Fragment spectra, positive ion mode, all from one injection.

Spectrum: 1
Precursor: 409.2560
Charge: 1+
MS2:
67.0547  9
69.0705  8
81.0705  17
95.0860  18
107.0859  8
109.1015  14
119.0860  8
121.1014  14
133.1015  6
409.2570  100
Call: Small ions: 109.1015 C8H13+, 95.0860 C7H11+, 81.0705 C6H9+. No confident formula. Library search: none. Eluted at 5.2 min.

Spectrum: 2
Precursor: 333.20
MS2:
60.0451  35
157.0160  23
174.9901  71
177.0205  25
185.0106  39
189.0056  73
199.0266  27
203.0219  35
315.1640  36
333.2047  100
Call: Reads as calcium adduct ion (CaC15H35NO2S+). (p = 0.65). Eluted at 5.4 min.

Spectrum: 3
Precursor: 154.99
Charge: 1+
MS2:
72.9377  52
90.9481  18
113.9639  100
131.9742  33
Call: Reads as inorganic or metal-containing ion. (p = 0.80). Eluted at 5.4 min.

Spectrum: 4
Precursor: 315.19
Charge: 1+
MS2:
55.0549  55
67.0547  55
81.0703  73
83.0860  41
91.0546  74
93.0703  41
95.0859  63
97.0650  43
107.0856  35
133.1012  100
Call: Small ions: 133.1012 C10H13+, 91.0546 C7H7+, 81.0703 C6H9+. Commonly read as 91.0546 (benzyl or tropylium), though other structures fit. No confident formula. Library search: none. Eluted at 5.2 min.

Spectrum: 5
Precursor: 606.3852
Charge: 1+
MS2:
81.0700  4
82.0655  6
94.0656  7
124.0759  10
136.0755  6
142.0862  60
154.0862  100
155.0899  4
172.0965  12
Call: Small ions: 124.0759 C7H10NO+, 94.0656 C6H8N+, 82.0655 C5H8N+. No confident formula. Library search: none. Eluted at 5.4 min.

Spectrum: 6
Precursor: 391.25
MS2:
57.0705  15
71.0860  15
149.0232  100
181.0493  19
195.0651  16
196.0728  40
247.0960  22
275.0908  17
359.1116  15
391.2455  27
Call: Small ions: 71.0860 C5H11+, 57.0705 C4H9+. No confident formula. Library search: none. Eluted at 5.5 min.

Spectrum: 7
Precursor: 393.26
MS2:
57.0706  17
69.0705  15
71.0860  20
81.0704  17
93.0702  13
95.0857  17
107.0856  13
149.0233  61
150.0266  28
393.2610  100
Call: Small ions: 95.0857 C7H11+, 81.0704 C6H9+, 71.0860 C5H11+. No confident formula. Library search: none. Eluted at 5.3 min.

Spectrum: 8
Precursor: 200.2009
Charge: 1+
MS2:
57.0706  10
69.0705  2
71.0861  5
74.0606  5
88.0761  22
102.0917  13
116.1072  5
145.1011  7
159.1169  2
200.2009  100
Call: Small ions: 102.0917 C5H12NO+, 88.0761 C4H10NO+, 57.0706 C4H9+. No confident formula. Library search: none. Eluted at 5.4 min.

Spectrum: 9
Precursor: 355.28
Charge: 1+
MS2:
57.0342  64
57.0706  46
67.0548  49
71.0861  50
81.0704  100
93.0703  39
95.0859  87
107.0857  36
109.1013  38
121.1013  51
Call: Small ions: 95.0859 C7H11+, 81.0704 C6H9+, 57.0342 C3H5O+. No confident formula. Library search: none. Eluted at 5.3 min.

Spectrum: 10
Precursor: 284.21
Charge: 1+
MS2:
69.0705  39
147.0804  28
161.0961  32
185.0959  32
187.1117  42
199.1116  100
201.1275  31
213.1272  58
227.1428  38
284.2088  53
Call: Small ions: 69.0705 C5H9+. No confident formula. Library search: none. Eluted at 5.2 min.

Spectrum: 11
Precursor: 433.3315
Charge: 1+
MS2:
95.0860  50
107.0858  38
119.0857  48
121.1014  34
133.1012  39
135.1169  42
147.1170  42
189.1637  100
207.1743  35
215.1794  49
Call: Small ions: 135.1169 C10H15+, 119.0857 C9H11+, 95.0860 C7H11+. No confident formula. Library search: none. Eluted at 5.4 min.

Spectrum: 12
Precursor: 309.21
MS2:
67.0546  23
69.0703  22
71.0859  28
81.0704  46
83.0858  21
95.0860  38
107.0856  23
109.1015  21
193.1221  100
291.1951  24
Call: Small ions: 95.0860 C7H11+, 81.0704 C6H9+, 71.0859 C5H11+. No confident formula. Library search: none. Eluted at 5.5 min.

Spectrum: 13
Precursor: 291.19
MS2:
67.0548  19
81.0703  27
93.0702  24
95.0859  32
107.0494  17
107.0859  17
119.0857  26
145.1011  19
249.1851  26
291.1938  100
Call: Small ions: 119.0857 C9H11+, 95.0859 C7H11+, 81.0703 C6H9+. No confident formula. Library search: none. Eluted at 5.4 min.

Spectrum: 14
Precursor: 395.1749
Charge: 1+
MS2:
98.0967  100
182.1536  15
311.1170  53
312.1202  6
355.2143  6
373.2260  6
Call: Small ions: 98.0967 C6H12N+. No confident formula. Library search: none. Eluted at 5.3 min.

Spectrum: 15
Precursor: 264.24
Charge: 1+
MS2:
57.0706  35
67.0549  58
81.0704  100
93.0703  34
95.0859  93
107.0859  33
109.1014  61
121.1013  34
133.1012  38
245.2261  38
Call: Tentative composition C18H31O+. What was isolated is the M+1 isotope of that ion. (p = 0.89). Eluted at 5.3 min.

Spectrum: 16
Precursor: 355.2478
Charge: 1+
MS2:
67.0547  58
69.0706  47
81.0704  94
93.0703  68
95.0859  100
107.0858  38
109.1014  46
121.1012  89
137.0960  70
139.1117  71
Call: Small ions: 95.0859 C7H11+, 93.0703 C7H9+, 81.0704 C6H9+. No confident formula. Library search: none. Eluted at 5.3 min.

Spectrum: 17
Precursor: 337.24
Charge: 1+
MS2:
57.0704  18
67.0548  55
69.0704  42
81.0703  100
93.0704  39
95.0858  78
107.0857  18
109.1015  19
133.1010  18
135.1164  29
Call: Small ions: 95.0858 C7H11+, 81.0703 C6H9+, 67.0548 C5H7+. No confident formula. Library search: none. Eluted at 5.4 min.

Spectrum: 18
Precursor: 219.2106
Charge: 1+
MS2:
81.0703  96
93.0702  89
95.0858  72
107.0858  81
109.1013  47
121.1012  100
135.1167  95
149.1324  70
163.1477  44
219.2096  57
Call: Small ions: 135.1167 C10H15+, 93.0702 C7H9+, 81.0703 C6H9+. No confident formula. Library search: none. Eluted at 5.5 min.

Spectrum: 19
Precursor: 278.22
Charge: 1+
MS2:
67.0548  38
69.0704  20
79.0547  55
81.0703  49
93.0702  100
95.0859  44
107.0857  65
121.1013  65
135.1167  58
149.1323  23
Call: The ion is C18H29O2+. What was isolated is the M+1 isotope of that ion. (p = 0.93). Eluted at 5.3 min.

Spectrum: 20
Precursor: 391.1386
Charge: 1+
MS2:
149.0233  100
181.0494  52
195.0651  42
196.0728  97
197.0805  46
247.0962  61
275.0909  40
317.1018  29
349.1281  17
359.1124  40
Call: Reads as calcium adduct ion (CaC14H27N2O8+). (p = 0.52). Eluted at 5.5 min.

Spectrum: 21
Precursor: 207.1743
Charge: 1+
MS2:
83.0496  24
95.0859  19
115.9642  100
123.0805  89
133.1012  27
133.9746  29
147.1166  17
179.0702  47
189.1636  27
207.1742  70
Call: Small ions: 133.1012 C10H13+, 123.0805 C8H11O+, 83.0496 C5H7O+. No confident formula. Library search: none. Eluted at 5.5 min.

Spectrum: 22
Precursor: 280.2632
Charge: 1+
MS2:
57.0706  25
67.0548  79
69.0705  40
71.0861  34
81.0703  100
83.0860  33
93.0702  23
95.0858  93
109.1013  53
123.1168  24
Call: Small ions: 95.0858 C7H11+, 81.0703 C6H9+, 67.0548 C5H7+. No confident formula. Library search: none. Eluted at 5.5 min.

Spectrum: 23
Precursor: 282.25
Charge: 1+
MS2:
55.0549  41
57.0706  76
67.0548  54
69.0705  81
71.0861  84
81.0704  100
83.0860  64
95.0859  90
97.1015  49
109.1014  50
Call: Small ions: 81.0704 C6H9+, 71.0861 C5H11+, 69.0705 C5H9+. No confident formula. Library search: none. Eluted at 5.4 min.

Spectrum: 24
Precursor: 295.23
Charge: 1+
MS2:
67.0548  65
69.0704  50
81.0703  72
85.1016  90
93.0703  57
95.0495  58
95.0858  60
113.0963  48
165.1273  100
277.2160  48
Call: Small ions: 85.1016 C6H13+, 81.0703 C6H9+, 67.0548 C5H7+. No confident formula. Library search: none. Eluted at 5.3 min.

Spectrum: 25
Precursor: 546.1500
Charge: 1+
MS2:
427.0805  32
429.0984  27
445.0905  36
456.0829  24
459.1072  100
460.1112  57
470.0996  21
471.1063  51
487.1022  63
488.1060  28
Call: Tentative composition C30H25O10+. What was isolated is the M+1 isotope of that ion. (p = 0.69). Eluted at 5.5 min.

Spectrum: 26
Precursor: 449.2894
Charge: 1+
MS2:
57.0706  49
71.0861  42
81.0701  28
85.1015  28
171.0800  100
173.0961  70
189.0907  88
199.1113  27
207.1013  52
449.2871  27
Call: Small ions: 85.1015 C6H13+, 71.0861 C5H11+, 57.0706 C4H9+. No confident formula. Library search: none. Eluted at 5.5 min.

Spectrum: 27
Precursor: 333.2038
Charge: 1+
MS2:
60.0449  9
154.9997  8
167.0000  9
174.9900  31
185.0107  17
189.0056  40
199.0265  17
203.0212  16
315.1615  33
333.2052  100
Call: Small ions: 60.0449 C2H6NO+. No confident formula. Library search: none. Eluted at 5.3 min.

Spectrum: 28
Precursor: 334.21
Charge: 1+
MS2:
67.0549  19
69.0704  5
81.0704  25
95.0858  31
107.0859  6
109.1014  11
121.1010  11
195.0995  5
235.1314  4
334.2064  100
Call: Small ions: 95.0858 C7H11+, 81.0704 C6H9+, 67.0549 C5H7+. No confident formula. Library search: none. Eluted at 5.5 min.

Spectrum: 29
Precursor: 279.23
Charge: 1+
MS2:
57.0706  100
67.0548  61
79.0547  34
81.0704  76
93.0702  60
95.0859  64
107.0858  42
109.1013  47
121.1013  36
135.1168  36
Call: Small ions: 135.1168 C10H15+, 67.0548 C5H7+, 57.0706 C4H9+. No confident formula. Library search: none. Eluted at 5.3 min.

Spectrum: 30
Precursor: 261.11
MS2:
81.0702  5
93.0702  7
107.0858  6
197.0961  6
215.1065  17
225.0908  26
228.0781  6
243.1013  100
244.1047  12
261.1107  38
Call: Small ions: 107.0858 C8H11+, 93.0702 C7H9+, 81.0702 C6H9+. No confident formula. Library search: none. Eluted at 5.3 min.

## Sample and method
Species: Euphorbiaceae
Instrument: Q-Exactive Plus
Preparation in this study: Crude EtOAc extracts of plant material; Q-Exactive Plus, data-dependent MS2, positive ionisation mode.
Extract: ethyl acetate
Method: Q-Exactive Plus, ddMS2, positive mode
Setting: New Caledonia
Material: plant crude extract
Title: New Caledonian Euphorbiaceae part1
